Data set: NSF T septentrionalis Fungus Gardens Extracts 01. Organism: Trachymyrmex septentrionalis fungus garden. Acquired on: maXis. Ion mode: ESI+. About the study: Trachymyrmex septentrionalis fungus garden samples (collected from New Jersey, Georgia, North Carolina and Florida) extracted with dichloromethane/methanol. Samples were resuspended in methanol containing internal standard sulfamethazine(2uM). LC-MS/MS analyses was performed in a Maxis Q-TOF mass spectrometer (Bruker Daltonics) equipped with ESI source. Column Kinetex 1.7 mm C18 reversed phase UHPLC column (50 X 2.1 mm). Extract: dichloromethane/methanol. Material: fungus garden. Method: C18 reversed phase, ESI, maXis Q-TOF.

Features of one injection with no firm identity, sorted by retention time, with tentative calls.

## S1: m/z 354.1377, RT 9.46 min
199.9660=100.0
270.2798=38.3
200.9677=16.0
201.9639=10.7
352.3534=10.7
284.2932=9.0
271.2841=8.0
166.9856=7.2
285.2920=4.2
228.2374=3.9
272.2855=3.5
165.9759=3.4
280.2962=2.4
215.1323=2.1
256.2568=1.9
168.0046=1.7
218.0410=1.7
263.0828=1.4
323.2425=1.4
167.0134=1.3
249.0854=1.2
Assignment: Ion formula probably C18H28NS3+.
Fragment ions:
  199.9660 C7H6NS3+

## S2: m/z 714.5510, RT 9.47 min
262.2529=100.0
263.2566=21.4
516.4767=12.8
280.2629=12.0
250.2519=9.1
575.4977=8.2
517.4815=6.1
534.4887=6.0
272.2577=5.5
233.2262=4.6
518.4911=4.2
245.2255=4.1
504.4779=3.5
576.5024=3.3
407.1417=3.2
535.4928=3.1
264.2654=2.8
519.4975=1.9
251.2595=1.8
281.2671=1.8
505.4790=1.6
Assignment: A weak lead: HexCer 34:2;O3, C40H75NO9, [M+H]+.
Fragment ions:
  534.4887 C34H64NO3+
  518.4911 C34H64NO2+
  516.4767 C34H62NO2+
  280.2629 C18H34NO+
  272.2577 C16H34NO2+
  262.2529 C18H32N+
  250.2519 C17H32N+
  245.2255 C18H29+
  233.2262 C17H29+

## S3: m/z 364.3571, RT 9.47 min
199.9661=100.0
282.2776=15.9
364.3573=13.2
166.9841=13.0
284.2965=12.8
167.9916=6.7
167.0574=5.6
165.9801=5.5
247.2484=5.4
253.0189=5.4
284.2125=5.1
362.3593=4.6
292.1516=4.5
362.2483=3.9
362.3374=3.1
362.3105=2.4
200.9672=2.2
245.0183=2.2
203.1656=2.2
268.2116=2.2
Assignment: Ion formula probably C24H46NO+. A better scan would help confirm this. Some main peaks are unassigned, so the spectrum may be mixed.

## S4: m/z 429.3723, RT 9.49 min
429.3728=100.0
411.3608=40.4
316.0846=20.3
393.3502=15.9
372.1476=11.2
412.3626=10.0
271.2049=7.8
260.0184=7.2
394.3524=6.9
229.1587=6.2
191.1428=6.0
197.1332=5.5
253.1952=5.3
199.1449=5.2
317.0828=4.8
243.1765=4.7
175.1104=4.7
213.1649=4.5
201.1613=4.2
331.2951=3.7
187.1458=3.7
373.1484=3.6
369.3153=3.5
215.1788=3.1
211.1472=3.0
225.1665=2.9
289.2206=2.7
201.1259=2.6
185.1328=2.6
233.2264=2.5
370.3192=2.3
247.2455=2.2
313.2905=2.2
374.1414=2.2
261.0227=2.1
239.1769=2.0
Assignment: Likely formula C29H48O2 ([M+H]+, ion C29H49O2+).

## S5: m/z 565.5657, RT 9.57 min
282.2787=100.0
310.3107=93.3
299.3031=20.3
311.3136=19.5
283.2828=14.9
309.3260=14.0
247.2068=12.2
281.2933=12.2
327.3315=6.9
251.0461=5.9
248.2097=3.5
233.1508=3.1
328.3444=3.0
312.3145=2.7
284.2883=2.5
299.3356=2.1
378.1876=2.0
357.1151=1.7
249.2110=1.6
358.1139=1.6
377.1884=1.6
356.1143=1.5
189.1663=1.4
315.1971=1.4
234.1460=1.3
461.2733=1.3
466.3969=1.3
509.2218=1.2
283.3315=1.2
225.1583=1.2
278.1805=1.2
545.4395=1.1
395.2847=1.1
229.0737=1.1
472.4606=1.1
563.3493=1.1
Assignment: [M+H]+ of C36H72N2O2; probably N-[2-(hexadecanoylamino)ethyl]octadecanamide, CCCCCCCCCCCCCCCCCC(=O)NCCNC(=O)CCCCCCCCCCCCCCC or a near isomer. A better scan would help confirm this.
Candidates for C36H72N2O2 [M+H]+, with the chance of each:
  74% N-[2-(hexadecanoylamino)ethyl]octadecanamide, CCCCCCCCCCCCCCCCCC(=O)NCCNC(=O)CCCCCCCCCCCCCCC
  26% none of these
Fragment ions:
  310.3107 C20H40NO+
  309.3260 C20H41N2+
  282.2787 C18H36NO+

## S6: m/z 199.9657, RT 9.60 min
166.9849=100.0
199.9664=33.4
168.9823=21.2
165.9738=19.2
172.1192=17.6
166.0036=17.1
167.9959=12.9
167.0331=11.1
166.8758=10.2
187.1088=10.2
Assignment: Likely inorganic or metal-containing ion.

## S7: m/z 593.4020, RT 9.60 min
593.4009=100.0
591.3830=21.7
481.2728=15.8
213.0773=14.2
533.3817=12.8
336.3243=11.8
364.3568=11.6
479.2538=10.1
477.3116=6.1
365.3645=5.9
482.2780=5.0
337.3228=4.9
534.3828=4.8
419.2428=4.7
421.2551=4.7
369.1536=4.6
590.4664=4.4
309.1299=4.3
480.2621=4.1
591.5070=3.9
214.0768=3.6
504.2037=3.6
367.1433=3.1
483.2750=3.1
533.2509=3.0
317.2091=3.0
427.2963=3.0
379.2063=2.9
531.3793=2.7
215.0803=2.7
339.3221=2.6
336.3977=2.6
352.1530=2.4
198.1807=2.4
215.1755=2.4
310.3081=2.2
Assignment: Ion formula probably C32H58NaO8+. A better scan would help confirm this.

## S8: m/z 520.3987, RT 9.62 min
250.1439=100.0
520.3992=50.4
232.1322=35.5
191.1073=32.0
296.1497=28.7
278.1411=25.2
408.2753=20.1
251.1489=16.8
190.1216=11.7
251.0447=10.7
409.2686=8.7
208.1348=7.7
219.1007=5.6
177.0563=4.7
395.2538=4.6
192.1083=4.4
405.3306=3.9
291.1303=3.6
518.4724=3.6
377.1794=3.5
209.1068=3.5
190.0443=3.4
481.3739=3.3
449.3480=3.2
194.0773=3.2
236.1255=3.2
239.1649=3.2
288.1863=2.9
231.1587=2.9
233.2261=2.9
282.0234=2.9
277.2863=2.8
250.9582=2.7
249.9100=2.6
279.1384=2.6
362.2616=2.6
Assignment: Ion formula probably C31H54NO5+. A better scan would help confirm this.
Fragment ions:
  520.3992 C31H54NO5+ (precursor)
  408.2753 C23H38NO5+
  296.1497 C15H22NO5+
  250.1439 C14H20NO3+
  232.1322 C14H18NO2+
  219.1007 C13H15O3+
  191.1073 C12H15O2+
  190.1216 C12H16NO+

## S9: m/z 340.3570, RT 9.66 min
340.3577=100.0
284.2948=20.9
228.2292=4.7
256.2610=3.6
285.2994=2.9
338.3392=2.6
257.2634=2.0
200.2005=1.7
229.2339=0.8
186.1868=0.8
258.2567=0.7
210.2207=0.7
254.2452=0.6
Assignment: Composition C22H46NO+; not identified further. A better scan would help confirm this.
Fragment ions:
  340.3577 C22H46NO+ (precursor)
  284.2948 C18H38NO+ (C4H8 lost)
  200.2005 C12H26NO+

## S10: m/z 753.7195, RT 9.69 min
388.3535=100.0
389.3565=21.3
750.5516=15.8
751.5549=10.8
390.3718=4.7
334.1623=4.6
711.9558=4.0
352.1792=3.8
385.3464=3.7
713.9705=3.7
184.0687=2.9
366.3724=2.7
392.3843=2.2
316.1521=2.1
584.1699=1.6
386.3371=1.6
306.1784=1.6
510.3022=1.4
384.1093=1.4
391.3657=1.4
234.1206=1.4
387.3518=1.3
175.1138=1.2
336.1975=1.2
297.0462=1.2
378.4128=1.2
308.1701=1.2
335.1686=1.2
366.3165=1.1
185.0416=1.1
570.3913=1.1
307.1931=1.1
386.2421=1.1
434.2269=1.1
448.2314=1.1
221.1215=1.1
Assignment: Ion formula probably C48H94N2NaO2+. This ion alone may not settle the call.
Fragment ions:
  388.3535 C24H47NNaO+

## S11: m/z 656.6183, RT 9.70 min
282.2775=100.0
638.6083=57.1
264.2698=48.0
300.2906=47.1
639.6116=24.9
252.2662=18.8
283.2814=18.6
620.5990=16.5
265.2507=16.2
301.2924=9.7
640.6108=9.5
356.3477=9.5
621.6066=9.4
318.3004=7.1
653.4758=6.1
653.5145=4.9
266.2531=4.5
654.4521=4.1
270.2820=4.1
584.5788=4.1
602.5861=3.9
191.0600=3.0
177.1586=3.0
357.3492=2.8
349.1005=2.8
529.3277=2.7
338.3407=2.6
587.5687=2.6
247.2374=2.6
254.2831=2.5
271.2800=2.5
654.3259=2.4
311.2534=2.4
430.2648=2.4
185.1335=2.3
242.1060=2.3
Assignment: Likely formula C40H81NO5 ([M+H]+, ion C40H82NO5+). A better scan would help confirm this.
Fragment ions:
  638.6083 C40H80NO4+ (H2O lost)
  620.5990 C40H78NO3+ (2 H2O lost)
  584.5788 C40H74NO+ (H8O4 lost)
  318.3004 C18H40NO3+
  300.2906 C18H38NO2+
  282.2775 C18H36NO+

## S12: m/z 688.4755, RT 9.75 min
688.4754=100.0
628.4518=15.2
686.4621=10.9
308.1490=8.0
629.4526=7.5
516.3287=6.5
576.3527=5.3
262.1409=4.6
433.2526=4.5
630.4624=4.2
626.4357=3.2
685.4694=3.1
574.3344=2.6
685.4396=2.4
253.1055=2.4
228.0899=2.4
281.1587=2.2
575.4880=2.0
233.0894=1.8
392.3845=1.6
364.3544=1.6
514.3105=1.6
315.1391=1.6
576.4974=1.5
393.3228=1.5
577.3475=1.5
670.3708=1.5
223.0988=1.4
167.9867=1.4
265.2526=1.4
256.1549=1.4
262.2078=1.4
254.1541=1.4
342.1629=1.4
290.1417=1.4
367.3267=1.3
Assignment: Ion formula probably C38H67NNaO8+.
Fragment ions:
  688.4754 C38H67NNaO8+ (precursor)
  628.4518 C36H63NNaO6+ (C2H4O2 lost)
  626.4357 C36H61NNaO6+ (C2H6O2 lost)
  576.3527 C30H51NNaO8+
  574.3344 C30H49NNaO8+
  516.3287 C28H47NNaO6+
  392.3845 C24H51NNaO+
  364.3544 C22H47NNaO+
  315.1391 C22H19O2+
  308.1490 C16H22NO5+
  281.1587 C12H25O7+
  265.2526 C18H33O+
  262.1409 C13H21NNaO3+
  256.1549 C13H22NO4+
  254.1541 C17H20NO+
  253.1055 C11H18NaO5+

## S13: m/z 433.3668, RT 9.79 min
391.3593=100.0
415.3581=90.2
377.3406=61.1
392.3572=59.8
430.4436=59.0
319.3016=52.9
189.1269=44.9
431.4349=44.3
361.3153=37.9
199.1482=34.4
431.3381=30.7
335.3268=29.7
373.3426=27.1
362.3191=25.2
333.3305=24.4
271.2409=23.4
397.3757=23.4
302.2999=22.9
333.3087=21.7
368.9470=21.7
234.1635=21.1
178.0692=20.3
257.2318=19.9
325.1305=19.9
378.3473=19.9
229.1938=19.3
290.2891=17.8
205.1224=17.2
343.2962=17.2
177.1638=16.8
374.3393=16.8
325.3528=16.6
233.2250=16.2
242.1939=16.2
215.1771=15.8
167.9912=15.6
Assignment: Ion formula probably C28H49O3+.

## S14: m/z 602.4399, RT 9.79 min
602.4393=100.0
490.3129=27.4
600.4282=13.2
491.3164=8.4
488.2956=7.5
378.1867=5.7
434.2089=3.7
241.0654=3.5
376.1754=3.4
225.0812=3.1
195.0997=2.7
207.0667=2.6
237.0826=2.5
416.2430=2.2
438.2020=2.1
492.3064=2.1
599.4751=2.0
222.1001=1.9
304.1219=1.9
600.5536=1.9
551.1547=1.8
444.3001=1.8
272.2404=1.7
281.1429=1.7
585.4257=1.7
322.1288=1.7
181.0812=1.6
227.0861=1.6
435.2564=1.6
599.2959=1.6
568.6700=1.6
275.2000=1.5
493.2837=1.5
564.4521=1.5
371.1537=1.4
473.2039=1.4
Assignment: Ion formula probably C34H61NNaO6+. A better scan would help confirm this.
Fragment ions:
  602.4393 C34H61NNaO6+ (precursor)
  490.3129 C26H45NNaO6+
  488.2956 C26H43NNaO6+
  378.1867 C18H29NNaO6+
  275.2000 C18H27O2+
  195.0997 C9H16NaO3+

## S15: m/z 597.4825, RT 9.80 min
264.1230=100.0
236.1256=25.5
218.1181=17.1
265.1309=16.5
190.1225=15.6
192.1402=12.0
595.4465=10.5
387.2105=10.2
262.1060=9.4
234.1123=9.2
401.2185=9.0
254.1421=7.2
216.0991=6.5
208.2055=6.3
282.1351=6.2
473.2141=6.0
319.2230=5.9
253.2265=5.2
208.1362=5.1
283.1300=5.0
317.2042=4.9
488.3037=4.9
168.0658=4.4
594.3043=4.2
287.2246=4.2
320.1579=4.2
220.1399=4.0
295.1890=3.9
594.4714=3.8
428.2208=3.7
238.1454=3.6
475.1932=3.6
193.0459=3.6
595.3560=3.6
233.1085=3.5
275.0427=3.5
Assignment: Ion formula probably C34H65N2O6+. This ion alone may not settle the call.
Fragment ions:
  319.2230 C15H31N2O5+
  265.1309 C14H19NO4+•
  264.1230 C14H18NO4+
  262.1060 C14H16NO4+
  253.2265 C15H29N2O+
  234.1123 C13H16NO3+
  218.1181 C13H16NO2+
  208.2055 C14H26N+
  190.1225 C12H16NO+
  168.0658 C8H10NO3+

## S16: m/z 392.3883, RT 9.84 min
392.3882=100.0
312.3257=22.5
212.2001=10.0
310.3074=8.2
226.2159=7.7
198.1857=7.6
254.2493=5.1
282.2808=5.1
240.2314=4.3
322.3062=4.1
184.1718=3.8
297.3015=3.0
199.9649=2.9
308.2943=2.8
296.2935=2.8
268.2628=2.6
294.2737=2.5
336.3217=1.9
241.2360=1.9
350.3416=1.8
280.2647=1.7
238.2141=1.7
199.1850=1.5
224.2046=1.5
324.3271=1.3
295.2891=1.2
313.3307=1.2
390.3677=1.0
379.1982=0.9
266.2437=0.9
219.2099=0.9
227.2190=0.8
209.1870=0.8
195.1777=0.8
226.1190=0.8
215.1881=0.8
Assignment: Tentatively N-octyloctadeca-9,12-dienamide, CCCCCC=CCC=CCCCCCCCC(=O)NCCCCCCCC or a related isomer (C26H49NO, [M+H]+).
Candidates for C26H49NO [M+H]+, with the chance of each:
  18% N-octyloctadeca-9,12-dienamide, CCCCCC=CCC=CCCCCCCCC(=O)NCCCCCCCC
  82% none of these
Fragment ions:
  392.3882 C26H50NO+ (precursor)
  350.3416 C23H44NO+ (C3H6 lost)
  324.3271 C21H42NO+ (C5H8 lost)
  312.3257 C20H42NO+ (C6H8 lost)
  308.2943 C20H38NO+ (C6H12 lost)
  296.2935 C19H38NO+ (C7H12 lost)
  268.2628 C17H34NO+
  240.2314 C15H30NO+
  226.2159 C14H28NO+
  212.2001 C13H26NO+
  198.1857 C12H24NO+
